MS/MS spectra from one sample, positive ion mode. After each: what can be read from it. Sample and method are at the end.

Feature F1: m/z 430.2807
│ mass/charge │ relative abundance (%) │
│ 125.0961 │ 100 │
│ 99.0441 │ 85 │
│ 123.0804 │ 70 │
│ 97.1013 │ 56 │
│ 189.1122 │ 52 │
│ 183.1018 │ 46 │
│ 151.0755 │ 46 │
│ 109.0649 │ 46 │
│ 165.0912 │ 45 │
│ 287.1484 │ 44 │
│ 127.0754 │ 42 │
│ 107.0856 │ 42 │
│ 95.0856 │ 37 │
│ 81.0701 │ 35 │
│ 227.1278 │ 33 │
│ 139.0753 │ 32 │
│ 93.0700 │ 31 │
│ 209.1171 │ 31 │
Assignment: Ion C22H40NO7+, likely [M+NH4]+ of C22H36O7; structure open. (p = 0.89). Elutes at 162 s.
Peak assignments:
- 81.0701 C6H9+
- 93.0700 C7H9+
- 95.0856 C7H11+
- 97.1013 C7H13+
- 99.0441 C5H7O2+
- 107.0856 C8H11+
- 109.0649 C7H9O+
- 123.0804 C8H11O+
- 125.0961 C8H13O+
- 127.0754 C7H11O2+
- 139.0753 C8H11O2+
- 151.0755 C9H11O2+
- 165.0912 C10H13O2+
- 183.1018 C10H15O3+
- 189.1122 C9H17O4+
- 209.1171 C12H17O3+
- 227.1278 C12H19O4+
- 287.1484 C14H23O6+ (loss of C8H17NO)

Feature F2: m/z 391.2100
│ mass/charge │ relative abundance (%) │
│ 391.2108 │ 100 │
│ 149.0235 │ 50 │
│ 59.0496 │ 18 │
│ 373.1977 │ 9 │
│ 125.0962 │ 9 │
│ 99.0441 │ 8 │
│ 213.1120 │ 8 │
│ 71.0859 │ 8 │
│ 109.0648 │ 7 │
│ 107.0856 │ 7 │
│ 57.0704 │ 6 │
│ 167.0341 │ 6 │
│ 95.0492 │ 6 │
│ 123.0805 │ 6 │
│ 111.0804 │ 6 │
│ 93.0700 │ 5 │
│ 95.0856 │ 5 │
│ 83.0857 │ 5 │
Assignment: Ion C22H31O6+, likely [M+H]+ of C22H30O6; structure open. A better scan would help confirm this. (p = 0.74). Elutes at 157 s.
Peak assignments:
- 57.0704 C4H9+
- 59.0496 C3H7O+
- 71.0859 C5H11+
- 83.0857 C6H11+
- 93.0700 C7H9+
- 95.0492 C6H7O+
- 95.0856 C7H11+
- 99.0441 C5H7O2+
- 107.0856 C8H11+
- 109.0648 C7H9O+
- 111.0804 C7H11O+
- 123.0805 C8H11O+
- 125.0962 C8H13O+
- 149.0235 C8H5O3+
- 167.0341 C8H7O4+
- 213.1120 C11H17O4+ (loss of C11H14O2)
- 391.2108 precursor

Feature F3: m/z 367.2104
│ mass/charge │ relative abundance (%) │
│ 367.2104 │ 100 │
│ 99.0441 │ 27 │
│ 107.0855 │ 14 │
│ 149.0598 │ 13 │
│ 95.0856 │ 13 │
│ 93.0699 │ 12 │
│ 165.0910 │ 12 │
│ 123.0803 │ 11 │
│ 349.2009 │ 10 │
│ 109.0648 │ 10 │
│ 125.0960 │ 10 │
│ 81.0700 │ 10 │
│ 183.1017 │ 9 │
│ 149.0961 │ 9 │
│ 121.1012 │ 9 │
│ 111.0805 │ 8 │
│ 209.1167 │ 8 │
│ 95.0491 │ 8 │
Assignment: The ion is C20H31O6+. A better scan would help confirm this. (p = 0.94). Elutes at 167 s.
Peak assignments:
- 81.0700 C6H9+
- 93.0699 C7H9+
- 95.0491 C6H7O+
- 95.0856 C7H11+
- 99.0441 C5H7O2+
- 107.0855 C8H11+
- 109.0648 C7H9O+
- 111.0805 C7H11O+
- 123.0803 C8H11O+
- 125.0960 C8H13O+
- 149.0598 C9H9O2+
- 149.0961 C10H13O+
- 165.0910 C10H13O2+
- 183.1017 C10H15O3+ (loss of C10H16O3)
- 209.1167 C12H17O3+ (loss of C8H14O3)
- 349.2009 C20H29O5+ (loss of H2O)
- 367.2104 precursor

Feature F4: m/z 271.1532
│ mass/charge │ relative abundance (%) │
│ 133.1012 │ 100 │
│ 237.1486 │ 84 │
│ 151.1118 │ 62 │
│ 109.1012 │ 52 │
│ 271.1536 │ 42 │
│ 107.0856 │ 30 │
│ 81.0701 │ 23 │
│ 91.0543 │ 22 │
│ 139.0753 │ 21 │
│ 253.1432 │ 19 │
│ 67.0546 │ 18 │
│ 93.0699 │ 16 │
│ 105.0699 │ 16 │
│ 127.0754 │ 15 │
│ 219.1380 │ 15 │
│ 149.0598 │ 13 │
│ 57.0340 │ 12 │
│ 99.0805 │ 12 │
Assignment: Best ion formula, uncertain: C14H23O5+. A better scan would help confirm this. (p = 0.68). Elutes at 156 s.
Peak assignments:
- 57.0340 C3H5O+
- 67.0546 C5H7+
- 81.0701 C6H9+ (loss of C8H14O5)
- 91.0543 C7H7+ (loss of C7H16O5)
- 93.0699 C7H9+ (loss of C7H14O5)
- 99.0805 C6H11O+ (loss of C8H12O4)
- 105.0699 C8H9+ (loss of C6H14O5)
- 107.0856 C8H11+ (loss of C6H12O5)
- 109.1012 C8H13+ (loss of C6H10O5)
- 127.0754 C7H11O2+ (loss of C7H12O3)
- 133.1012 C10H13+ (loss of C4H10O5)
- 139.0753 C8H11O2+ (loss of C6H12O3)
- 149.0598 C9H9O2+ (loss of C5H14O3)
- 151.1118 C10H15O+ (loss of C4H8O4)
- 253.1432 C14H21O4+ (loss of H2O)
- 271.1536 precursor

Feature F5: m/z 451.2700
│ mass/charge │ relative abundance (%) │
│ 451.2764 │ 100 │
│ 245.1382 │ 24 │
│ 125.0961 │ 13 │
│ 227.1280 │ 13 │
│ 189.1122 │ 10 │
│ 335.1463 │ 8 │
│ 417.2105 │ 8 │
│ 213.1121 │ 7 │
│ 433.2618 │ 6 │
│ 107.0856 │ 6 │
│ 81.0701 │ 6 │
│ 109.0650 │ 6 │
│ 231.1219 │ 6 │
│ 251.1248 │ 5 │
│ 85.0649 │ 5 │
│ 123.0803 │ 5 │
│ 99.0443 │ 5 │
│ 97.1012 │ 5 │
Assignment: Candidate ion formulas, none certain: C25H39O7+ (score 0.75, explains 80%). If C25H39O7+: fragment formulas: 245.1382 C12H21O5+, 231.1219 C11H19O5+, 227.1280 C12H19O4+, 213.1121 C11H17O4+, 189.1122 C9H17O4+, 125.0961 C8H13O+, 123.0803 C8H11O+, 109.0650 C7H9O+, 107.0856 C8H11+, 99.0443 C5H7O2+, 97.1012 C7H13+, 85.0649 C5H9O+, 81.0701 C6H9+. Neutral losses: H2O to 433.2618. Elutes at 157 s.

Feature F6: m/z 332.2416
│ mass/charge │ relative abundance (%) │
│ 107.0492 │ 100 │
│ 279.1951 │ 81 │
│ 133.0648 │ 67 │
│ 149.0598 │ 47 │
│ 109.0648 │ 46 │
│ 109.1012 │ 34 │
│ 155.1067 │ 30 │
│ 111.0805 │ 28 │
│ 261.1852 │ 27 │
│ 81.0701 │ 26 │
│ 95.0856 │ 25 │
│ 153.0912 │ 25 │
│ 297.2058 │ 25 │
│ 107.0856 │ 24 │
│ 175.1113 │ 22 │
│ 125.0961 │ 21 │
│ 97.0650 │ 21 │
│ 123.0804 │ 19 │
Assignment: Ion C17H34NO5+, likely [M+NH4]+ of C17H30O5; structure open. (p = 0.77). Elutes at 163 s.
Peak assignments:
- 81.0701 C6H9+
- 95.0856 C7H11+
- 97.0650 C6H9O+
- 107.0492 C7H7O+
- 107.0856 C8H11+
- 109.0648 C7H9O+
- 109.1012 C8H13+
- 111.0805 C7H11O+
- 123.0804 C8H11O+
- 125.0961 C8H13O+
- 133.0648 C9H9O+ (loss of C8H25NO4)
- 149.0598 C9H9O2+ (loss of C8H25NO3)
- 153.0912 C9H13O2+ (loss of C8H21NO3)
- 155.1067 C9H15O2+ (loss of C8H19NO3)
- 175.1113 C12H15O+ (loss of C5H19NO4)
- 261.1852 C17H25O2+ (loss of H9NO3)
- 279.1951 C17H27O3+ (loss of 2 H2O + NH3)
- 297.2058 C17H29O4+ (loss of H2O + NH3)

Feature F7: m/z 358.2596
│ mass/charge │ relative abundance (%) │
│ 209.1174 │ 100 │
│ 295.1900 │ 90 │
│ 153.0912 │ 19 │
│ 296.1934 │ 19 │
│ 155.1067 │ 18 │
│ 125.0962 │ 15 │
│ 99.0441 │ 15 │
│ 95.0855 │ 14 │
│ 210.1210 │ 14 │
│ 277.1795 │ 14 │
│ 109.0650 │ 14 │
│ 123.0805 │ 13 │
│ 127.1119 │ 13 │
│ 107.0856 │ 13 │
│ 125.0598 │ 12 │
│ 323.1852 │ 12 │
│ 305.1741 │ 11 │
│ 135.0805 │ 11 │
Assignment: Ion C19H36NO5+, likely [M+NH4]+ of C19H32O5; structure open. A better scan would help confirm this. (p = 0.80). Elutes at 165 s.
Peak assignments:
- 95.0855 C7H11+
- 99.0441 C5H7O2+
- 107.0856 C8H11+
- 109.0650 C7H9O+
- 123.0805 C8H11O+
- 125.0598 C7H9O2+
- 125.0962 C8H13O+
- 127.1119 C8H15O+
- 135.0805 C9H11O+
- 153.0912 C9H13O2+
- 155.1067 C9H15O2+
- 277.1795 C17H25O3+ (loss of C2H11NO2)
- 295.1900 C17H27O4+ (loss of C2H9NO)

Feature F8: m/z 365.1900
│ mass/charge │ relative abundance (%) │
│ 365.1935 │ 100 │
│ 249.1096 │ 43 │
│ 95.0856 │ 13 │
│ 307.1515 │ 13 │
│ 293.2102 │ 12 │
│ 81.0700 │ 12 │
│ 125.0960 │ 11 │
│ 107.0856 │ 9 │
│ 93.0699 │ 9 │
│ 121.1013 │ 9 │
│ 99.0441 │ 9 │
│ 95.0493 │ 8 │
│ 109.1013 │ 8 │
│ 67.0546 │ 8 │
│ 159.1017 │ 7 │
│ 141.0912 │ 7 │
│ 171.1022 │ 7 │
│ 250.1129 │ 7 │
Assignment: Best ion formula, uncertain: C18H30NaO6+. (p = 0.65). Elutes at 159 s.
Peak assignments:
- 67.0546 C5H7+
- 81.0700 C6H9+
- 93.0699 C7H9+
- 95.0493 C6H7O+
- 95.0856 C7H11+
- 99.0441 C5H7O2+
- 107.0856 C8H11+
- 109.1013 C8H13+
- 125.0960 C8H13O+
- 141.0912 C8H13O2+
- 159.1017 C8H15O3+
- 171.1022 C9H15O3+ (loss of C9H15NaO3)
- 249.1096 C12H18NaO4+ (loss of C6H12O2)
- 307.1515 C15H24NaO5+ (loss of C3H6O)
- 365.1935 precursor

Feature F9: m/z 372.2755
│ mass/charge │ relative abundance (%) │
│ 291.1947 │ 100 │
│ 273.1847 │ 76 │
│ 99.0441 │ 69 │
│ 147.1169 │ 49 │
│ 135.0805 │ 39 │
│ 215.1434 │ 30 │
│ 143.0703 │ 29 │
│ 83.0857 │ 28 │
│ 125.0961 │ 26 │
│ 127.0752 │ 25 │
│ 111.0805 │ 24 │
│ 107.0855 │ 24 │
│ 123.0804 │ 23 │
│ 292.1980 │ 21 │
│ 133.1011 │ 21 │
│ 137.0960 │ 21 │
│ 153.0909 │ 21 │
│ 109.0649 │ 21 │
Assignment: Ion C20H38NO5+, likely [M+NH4]+ of C20H34O5; structure open. A better scan would help confirm this. (p = 0.76). Elutes at 158 s.
Peak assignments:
- 83.0857 C6H11+
- 99.0441 C5H7O2+
- 107.0855 C8H11+
- 109.0649 C7H9O+
- 111.0805 C7H11O+
- 123.0804 C8H11O+
- 125.0961 C8H13O+
- 127.0752 C7H11O2+
- 133.1011 C10H13+
- 135.0805 C9H11O+
- 137.0960 C9H13O+
- 143.0703 C7H11O3+
- 147.1169 C11H15+
- 153.0909 C9H13O2+
- 273.1847 C18H25O2+ (loss of C2H13NO3)
- 291.1947 C18H27O3+ (loss of C2H11NO2)

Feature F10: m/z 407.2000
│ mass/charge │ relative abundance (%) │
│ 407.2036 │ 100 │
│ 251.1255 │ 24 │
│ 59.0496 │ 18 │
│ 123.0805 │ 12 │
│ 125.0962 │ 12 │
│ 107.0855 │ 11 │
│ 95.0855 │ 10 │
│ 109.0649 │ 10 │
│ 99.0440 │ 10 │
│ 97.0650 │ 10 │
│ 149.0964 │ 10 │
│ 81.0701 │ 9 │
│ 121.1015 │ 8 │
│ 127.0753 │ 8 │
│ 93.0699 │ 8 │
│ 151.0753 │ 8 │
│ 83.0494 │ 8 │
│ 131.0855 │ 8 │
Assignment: Candidate ion formulas, none certain: C17H31N2O9+ (score 0.23, explains 100%). Low-mass fragments fit 149.0964 C10H13O+, 131.0855 C10H11+, 107.0855 C8H11+, 95.0855 C7H11+, 93.0699 C7H9+, 83.0494 C5H7O+, 81.0701 C6H9+, 59.0496 C3H7O+. Elutes at 163 s.

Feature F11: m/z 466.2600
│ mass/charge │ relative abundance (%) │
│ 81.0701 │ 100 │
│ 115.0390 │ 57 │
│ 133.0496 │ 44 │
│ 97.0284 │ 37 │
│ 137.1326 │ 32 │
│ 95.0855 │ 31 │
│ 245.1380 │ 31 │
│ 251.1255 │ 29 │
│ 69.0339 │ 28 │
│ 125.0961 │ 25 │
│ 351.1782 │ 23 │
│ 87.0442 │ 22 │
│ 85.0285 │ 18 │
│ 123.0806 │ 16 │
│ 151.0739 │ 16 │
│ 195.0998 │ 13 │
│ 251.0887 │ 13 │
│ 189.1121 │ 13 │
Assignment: Low-mass fragments fit 137.1326 C10H17+, 115.0390 C5H7O3+, 95.0855 C7H11+, 87.0442 C4H7O2+, 85.0285 C4H5O2+, 81.0701 C6H9+, 69.0339 C4H5O+. Elutes at 159 s.

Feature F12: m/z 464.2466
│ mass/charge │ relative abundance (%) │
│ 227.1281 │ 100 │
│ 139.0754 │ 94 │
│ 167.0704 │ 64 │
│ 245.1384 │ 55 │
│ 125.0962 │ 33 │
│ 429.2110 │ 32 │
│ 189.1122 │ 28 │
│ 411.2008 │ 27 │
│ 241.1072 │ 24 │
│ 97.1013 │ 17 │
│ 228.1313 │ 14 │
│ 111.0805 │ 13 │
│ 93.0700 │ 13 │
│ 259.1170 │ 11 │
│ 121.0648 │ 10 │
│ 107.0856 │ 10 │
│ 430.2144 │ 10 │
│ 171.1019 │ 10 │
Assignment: Best ion formula, uncertain: C21H38NO10+. Elutes at 164 s.
Peak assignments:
- 93.0700 C7H9+
- 97.1013 C7H13+
- 107.0856 C8H11+
- 111.0805 C7H11O+
- 121.0648 C8H9O+
- 125.0962 C8H13O+
- 139.0754 C8H11O2+
- 167.0704 C9H11O3+
- 171.1019 C9H15O3+
- 189.1122 C9H17O4+
- 227.1281 C12H19O4+
- 241.1072 C12H17O5+
- 245.1384 C12H21O5+
- 259.1170 C12H19O6+
- 411.2008 C21H31O8+ (loss of 2 H2O + NH3)
- 429.2110 C21H33O9+ (loss of H2O + NH3)

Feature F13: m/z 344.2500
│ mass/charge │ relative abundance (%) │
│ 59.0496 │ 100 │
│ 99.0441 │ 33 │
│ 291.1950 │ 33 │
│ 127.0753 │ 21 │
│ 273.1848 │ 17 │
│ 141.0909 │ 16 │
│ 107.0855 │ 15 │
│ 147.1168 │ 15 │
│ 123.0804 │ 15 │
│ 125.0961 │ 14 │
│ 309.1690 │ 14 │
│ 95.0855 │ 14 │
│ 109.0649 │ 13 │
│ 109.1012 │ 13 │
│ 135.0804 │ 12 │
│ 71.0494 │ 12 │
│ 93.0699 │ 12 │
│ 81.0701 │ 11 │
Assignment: Low-mass fragments fit 109.1012 C8H13+, 107.0855 C8H11+, 95.0855 C7H11+, 93.0699 C7H9+, 81.0701 C6H9+, 71.0494 C4H7O+, 59.0496 C3H7O+. Elutes at 157 s.

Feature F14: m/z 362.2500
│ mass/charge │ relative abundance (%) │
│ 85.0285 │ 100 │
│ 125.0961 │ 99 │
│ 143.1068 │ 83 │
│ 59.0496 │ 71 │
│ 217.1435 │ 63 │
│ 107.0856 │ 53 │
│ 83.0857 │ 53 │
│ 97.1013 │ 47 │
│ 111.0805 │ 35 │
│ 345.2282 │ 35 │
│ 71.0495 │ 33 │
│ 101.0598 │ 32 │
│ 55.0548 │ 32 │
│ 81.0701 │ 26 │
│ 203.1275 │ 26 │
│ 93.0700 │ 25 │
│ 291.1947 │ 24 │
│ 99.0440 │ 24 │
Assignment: Low-mass fragments fit 107.0856 C8H11+, 97.1013 C7H13+, 93.0700 C7H9+, 85.0285 C4H5O2+, 83.0857 C6H11+, 81.0701 C6H9+, 71.0495 C4H7O+, 59.0496 C3H7O+, 55.0548 C4H7+. Elutes at 161 s.

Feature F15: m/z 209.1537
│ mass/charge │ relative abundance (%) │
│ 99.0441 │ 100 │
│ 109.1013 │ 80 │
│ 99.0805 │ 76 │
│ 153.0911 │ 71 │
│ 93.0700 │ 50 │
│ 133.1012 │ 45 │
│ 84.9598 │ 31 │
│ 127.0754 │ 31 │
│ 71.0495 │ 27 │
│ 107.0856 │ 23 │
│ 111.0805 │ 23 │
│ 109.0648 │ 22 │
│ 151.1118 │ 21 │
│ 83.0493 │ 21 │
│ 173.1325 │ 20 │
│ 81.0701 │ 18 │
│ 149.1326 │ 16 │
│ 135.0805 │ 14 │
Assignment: Ion C13H21O2+, likely [M+H]+ of C13H20O2; structure open. (p = 0.82). Elutes at 154 s.
Peak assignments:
- 71.0495 C4H7O+ (loss of C9H14O)
- 81.0701 C6H9+ (loss of C7H12O2)
- 83.0493 C5H7O+ (loss of C8H14O)
- 93.0700 C7H9+ (loss of C6H12O2)
- 99.0441 C5H7O2+ (loss of C8H14)
- 99.0805 C6H11O+ (loss of C7H10O)
- 107.0856 C8H11+ (loss of C5H10O2)
- 109.0648 C7H9O+ (loss of C6H12O)
- 109.1013 C8H13+ (loss of C5H8O2)
- 111.0805 C7H11O+ (loss of C6H10O)
- 127.0754 C7H11O2+ (loss of C6H10)
- 133.1012 C10H13+ (loss of C3H8O2)
- 135.0805 C9H11O+ (loss of C4H10O)
- 149.1326 C11H17+ (loss of C2H4O2)
- 151.1118 C10H15O+ (loss of C3H6O)
- 153.0911 C9H13O2+ (loss of C4H8)
- 173.1325 C13H17+ (loss of 2 H2O)

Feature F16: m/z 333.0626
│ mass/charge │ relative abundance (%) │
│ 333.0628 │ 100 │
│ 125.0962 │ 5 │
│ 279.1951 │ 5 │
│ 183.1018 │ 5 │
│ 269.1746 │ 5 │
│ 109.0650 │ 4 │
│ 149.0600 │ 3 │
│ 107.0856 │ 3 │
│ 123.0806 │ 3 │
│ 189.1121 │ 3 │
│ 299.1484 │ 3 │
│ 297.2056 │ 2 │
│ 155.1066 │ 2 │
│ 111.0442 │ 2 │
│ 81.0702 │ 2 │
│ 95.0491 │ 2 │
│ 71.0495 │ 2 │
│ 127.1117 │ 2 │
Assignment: [M+Na]+ of C12H14N4O4S; best candidate, uncertain: Sulfadimethoxine, COc1cc(NS(=O)(=O)c2ccc(N)cc2)nc(OC)n1. Likely class: Benzene and substituted derivatives. Another ion of the same compound would help confirm this. (p = 0.53). Elutes at 155 s.
Peak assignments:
- 71.0495 C4H7O+
- 81.0702 C6H9+
- 95.0491 C6H7O+
- 107.0856 C8H11+
- 109.0650 C7H9O+
- 111.0442 C6H7O2+
- 123.0806 C8H11O+
- 125.0962 C8H13O+
- 149.0600 C9H9O2+ (loss of C3H5N4NaO2S)
- 183.1018 C11H14NNa+•
- 333.0628 precursor

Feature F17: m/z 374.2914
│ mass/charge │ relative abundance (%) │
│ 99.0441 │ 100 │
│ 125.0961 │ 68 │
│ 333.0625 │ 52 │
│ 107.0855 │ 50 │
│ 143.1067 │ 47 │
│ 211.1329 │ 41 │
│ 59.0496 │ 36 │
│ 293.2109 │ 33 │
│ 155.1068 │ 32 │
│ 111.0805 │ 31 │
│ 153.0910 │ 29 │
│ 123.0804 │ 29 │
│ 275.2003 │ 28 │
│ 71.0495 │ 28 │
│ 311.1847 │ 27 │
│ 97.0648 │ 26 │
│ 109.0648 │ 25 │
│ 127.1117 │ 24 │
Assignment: Best ion formula, uncertain: C20H40NO5+. A better scan would help confirm this. (p = 0.56). Elutes at 154 s.
Peak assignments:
- 59.0496 C3H7O+
- 71.0495 C4H7O+
- 97.0648 C6H9O+
- 99.0441 C5H7O2+
- 107.0855 C8H11+
- 109.0648 C7H9O+
- 111.0805 C7H11O+
- 123.0804 C8H11O+
- 125.0961 C8H13O+
- 127.1117 C8H15O+
- 143.1067 C8H15O2+
- 153.0910 C9H13O2+
- 155.1068 C9H15O2+
- 275.2003 C18H27O2+ (loss of C2H13NO3)
- 293.2109 C18H29O3+ (loss of C2H11NO2)

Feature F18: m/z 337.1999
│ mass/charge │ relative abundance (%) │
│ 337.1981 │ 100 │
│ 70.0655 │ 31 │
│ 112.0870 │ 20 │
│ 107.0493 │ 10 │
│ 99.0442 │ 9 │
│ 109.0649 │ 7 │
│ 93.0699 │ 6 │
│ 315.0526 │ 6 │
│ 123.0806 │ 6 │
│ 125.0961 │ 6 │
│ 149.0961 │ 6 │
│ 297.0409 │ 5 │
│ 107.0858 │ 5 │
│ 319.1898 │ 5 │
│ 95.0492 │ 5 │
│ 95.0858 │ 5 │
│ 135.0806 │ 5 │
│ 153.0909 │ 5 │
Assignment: Neutral losses: H2O to 319.1898. Low-mass fragments fit 107.0858 C8H11+, 95.0858 C7H11+, 93.0699 C7H9+, 70.0655 C4H8N+. Elutes at 155 s.

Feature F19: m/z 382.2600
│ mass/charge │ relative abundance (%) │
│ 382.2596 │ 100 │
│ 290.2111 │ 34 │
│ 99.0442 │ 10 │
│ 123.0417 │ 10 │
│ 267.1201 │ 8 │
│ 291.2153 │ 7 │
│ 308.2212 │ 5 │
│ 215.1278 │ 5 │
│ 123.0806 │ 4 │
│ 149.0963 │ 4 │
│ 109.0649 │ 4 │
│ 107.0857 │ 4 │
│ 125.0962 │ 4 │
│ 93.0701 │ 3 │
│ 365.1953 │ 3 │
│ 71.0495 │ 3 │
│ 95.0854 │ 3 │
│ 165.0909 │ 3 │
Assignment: Best ion formula, uncertain: C21H36NO5+. (p = 0.73). Elutes at 154 s.
Peak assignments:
- 71.0495 C4H7O+
- 93.0701 C7H9+
- 95.0854 C7H11+
- 99.0442 C5H7O2+
- 107.0857 C8H11+
- 109.0649 C7H9O+
- 123.0806 C8H11O+
- 125.0962 C8H13O+
- 149.0963 C10H13O+
- 165.0909 C10H13O2+
- 215.1278 C11H19O4+ (loss of C10H17NO)
- 290.2111 C18H28NO2+ (loss of C3H8O3)
- 308.2212 C18H30NO3+ (loss of C3H6O2)
- 382.2596 precursor

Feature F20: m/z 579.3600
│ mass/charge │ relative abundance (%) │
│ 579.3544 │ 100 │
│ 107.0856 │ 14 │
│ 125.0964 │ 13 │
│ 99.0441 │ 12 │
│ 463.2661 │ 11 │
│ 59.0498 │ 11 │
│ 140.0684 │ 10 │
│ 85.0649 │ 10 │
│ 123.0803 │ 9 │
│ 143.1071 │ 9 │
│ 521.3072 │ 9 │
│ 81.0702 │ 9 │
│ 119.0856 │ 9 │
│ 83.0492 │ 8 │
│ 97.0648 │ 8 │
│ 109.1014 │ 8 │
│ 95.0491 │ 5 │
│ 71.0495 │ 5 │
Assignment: Low-mass fragments fit 143.1071 C8H15O2+, 125.0964 C8H13O+, 119.0856 C9H11+, 109.1014 C8H13+, 107.0856 C8H11+, 81.0702 C6H9+, 71.0495 C4H7O+, 59.0498 C3H7O+. Elutes at 165 s.

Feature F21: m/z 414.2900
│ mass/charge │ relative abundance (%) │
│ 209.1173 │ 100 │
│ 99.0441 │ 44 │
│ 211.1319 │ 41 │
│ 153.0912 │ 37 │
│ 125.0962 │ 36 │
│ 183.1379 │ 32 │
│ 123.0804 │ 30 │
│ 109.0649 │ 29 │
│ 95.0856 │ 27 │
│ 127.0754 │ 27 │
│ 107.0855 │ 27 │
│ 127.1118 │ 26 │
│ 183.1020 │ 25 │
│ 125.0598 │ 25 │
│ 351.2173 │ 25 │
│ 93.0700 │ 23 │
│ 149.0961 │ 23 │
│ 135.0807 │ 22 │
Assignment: Low-mass fragments fit 107.0855 C8H11+, 95.0856 C7H11+, 93.0700 C7H9+. Elutes at 161 s.

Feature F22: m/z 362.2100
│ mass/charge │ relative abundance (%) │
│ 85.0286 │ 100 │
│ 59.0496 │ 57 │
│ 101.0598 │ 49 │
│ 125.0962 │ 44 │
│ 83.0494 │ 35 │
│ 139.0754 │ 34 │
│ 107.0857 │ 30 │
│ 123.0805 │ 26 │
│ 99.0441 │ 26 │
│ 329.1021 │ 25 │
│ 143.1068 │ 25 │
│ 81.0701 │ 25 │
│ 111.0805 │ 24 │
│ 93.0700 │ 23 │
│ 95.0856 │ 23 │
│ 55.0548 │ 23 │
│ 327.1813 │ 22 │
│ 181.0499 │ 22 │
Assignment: Candidate ion formulas, none certain: C17H33NO5P+ (score 0.18, explains 91%); C24H28NO2+ (score 0.12, explains 87%). Low-mass fragments fit 107.0857 C8H11+, 95.0856 C7H11+, 93.0700 C7H9+, 85.0286 C4H5O2+, 83.0494 C5H7O+, 81.0701 C6H9+, 59.0496 C3H7O+, 55.0548 C4H7+. Elutes at 165 s.

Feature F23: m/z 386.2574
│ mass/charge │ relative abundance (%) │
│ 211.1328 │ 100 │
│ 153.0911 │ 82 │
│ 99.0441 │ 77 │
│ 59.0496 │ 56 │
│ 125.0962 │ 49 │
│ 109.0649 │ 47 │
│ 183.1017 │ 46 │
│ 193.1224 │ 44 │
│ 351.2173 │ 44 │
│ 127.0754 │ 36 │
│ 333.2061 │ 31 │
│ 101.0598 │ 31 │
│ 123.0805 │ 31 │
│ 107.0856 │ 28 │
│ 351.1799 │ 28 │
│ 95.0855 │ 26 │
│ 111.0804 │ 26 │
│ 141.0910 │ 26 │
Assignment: Low-mass fragments fit 107.0856 C8H11+, 95.0855 C7H11+, 59.0496 C3H7O+. Elutes at 158 s.

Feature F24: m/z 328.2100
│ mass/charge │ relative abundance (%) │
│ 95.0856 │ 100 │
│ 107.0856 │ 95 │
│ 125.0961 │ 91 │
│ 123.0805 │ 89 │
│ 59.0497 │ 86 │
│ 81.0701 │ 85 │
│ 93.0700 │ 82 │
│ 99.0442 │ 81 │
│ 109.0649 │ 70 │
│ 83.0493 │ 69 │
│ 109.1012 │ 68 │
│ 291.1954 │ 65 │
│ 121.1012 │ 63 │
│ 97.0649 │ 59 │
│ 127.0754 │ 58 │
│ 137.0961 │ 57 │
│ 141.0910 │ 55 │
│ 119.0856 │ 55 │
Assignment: Best ion formula, uncertain: C17H30NO5+. A better scan would help confirm this. (p = 0.76). Elutes at 158 s.
Peak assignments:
- 59.0497 C3H7O+
- 81.0701 C6H9+
- 83.0493 C5H7O+
- 93.0700 C7H9+
- 95.0856 C7H11+
- 97.0649 C6H9O+
- 99.0442 C5H7O2+
- 107.0856 C8H11+
- 109.0649 C7H9O+
- 109.1012 C8H13+
- 119.0856 C9H11+
- 123.0805 C8H11O+
- 125.0961 C8H13O+
- 127.0754 C7H11O2+
- 137.0961 C9H13O+ (loss of C8H17NO4)
- 141.0910 C8H13O2+ (loss of C9H17NO3)

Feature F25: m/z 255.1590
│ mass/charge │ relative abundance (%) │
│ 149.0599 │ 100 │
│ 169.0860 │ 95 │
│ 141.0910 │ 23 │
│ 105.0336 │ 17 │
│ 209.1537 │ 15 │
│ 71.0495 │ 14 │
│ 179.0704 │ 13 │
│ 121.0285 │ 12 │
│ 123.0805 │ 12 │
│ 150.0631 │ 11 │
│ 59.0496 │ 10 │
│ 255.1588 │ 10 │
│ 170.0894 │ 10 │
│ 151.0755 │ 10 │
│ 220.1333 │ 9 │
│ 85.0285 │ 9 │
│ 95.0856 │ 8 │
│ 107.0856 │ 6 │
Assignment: Ion C14H23O4+, likely [M+H]+ of C14H22O4; structure open. (p = 0.97). Elutes at 154 s.
Peak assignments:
- 59.0496 C3H7O+ (loss of C11H16O3)
- 71.0495 C4H7O+ (loss of C10H16O3)
- 85.0285 C4H5O2+ (loss of C10H18O2)
- 95.0856 C7H11+ (loss of C7H12O4)
- 105.0336 C7H5O+ (loss of C7H18O3)
- 107.0856 C8H11+ (loss of C6H12O4)
- 121.0285 C7H5O2+ (loss of C7H18O2)
- 123.0805 C8H11O+ (loss of C6H12O3)
- 141.0910 C8H13O2+ (loss of C6H10O2)
- 151.0755 C9H11O2+ (loss of C5H12O2)
- 169.0860 C9H13O3+ (loss of C5H10O)
- 209.1537 C13H21O2+ (loss of CH2O2)
- 255.1588 precursor

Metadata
Organism: Homo sapiens
Mass spectrometer: Q Exactive
Sample metadata: time: day 7; material: feces; extract: ethanol-water (9:1); method: C18 reverse phase, positive ESI, Q Exactive
